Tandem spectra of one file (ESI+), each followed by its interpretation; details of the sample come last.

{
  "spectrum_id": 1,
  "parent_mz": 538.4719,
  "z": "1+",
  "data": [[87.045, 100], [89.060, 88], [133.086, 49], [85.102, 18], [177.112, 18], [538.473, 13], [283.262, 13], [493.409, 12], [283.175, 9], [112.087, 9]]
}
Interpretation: Fragments with one fitting formula: 133.086 C6H13O3+, 112.087 C5H10N3+, 89.060 C4H9O2+, 87.045 C4H7O2+, 85.102 C6H13+. No confident formula. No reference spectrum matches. RT 5.9 min.

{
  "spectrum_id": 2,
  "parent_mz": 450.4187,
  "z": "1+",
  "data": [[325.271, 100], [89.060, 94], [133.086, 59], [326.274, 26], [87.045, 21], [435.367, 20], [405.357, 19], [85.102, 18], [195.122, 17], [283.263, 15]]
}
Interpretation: Fragments with one fitting formula: 133.086 C6H13O3+, 89.060 C4H9O2+, 87.045 C4H7O2+, 85.102 C6H13+. No confident formula. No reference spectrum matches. RT 5.9 min.

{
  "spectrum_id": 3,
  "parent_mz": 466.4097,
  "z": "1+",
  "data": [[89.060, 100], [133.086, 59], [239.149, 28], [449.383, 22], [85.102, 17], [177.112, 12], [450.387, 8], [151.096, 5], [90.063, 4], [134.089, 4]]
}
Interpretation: Tentatively CCCCCCCCCCCCCCCOCCOCCOCCOCCOCCO or a related isomer (C25H52O6, [M+NH4]+). RT 5.9 min.
Ranked candidates for C25H52O6 [M+NH4]+: CCCCCCCCCCCCCCCOCCOCCOCCOCCOCCO 54% | something else 46%
Peaks: 85.102 C6H13+ | 151.096 C6H15O4+ | 239.149 C10H23O6+ | 449.383 C25H53O6+ (NH3 lost)

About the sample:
Listed for the study as a whole: Homo sapiens, environmental samples
Instrument: Orbitrap (Q-Exactive)
Preparation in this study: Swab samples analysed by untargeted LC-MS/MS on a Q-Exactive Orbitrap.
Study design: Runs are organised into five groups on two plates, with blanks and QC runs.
This injection: material: swab
Accession: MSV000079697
